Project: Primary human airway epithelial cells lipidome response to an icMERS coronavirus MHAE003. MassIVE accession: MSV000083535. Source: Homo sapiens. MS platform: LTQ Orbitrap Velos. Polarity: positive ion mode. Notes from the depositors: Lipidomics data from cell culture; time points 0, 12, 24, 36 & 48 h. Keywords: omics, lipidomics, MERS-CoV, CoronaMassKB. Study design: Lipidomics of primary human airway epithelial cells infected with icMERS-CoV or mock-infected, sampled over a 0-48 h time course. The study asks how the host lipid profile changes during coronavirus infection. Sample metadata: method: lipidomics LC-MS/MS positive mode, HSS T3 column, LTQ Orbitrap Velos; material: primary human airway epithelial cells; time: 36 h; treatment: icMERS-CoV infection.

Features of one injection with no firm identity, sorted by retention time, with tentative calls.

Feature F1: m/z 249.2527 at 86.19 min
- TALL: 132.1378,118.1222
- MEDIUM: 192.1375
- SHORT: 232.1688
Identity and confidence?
Fragments with one fitting formula: 132.1378 C7H18NO+, 118.1222 C6H16NO+.

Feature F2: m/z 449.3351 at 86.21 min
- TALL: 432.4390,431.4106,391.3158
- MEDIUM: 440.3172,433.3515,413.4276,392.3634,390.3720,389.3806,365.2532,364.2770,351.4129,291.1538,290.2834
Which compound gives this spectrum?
Ion formula probably C26H45N2O4+. This scan alone may not settle the call. Much of the strong signal is not assigned to this ion.

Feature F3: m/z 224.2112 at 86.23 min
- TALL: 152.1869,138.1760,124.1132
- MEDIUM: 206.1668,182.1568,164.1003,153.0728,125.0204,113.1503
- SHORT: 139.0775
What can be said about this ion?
Composition C13H26N3+; not identified further. This scan alone may not settle the call. Much of the strong signal is not assigned to this ion.

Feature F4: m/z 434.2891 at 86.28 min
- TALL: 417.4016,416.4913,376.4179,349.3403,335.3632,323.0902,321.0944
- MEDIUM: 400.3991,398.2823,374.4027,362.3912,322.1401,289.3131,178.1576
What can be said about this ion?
Ion formula probably C25H40NO5+. This scan alone may not settle the call. Much of the strong signal is not assigned to this ion.

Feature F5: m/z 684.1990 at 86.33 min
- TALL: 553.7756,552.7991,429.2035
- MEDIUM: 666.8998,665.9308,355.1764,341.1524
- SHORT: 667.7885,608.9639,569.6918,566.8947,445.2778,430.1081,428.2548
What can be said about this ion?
Likely siloxane background ion. This scan alone may not settle the call. Confidence 0.93.

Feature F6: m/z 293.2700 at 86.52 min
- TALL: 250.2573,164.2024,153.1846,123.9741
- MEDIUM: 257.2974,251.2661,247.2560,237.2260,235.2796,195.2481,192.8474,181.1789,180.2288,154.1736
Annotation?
Composition C17H33N4+; not identified further. This scan alone may not settle the call. Much of the strong signal is not assigned to this ion.

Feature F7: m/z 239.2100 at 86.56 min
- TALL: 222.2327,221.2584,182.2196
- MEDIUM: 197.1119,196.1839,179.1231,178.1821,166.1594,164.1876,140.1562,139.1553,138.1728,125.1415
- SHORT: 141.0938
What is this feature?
Composition C14H27N2O+; not identified further. This scan alone may not settle the call. Much of the strong signal is not assigned to this ion.

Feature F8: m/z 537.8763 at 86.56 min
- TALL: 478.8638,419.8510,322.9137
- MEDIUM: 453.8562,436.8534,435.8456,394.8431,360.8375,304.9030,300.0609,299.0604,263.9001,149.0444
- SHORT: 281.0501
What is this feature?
Likely inorganic or metal-containing ion. Confidence 0.80.
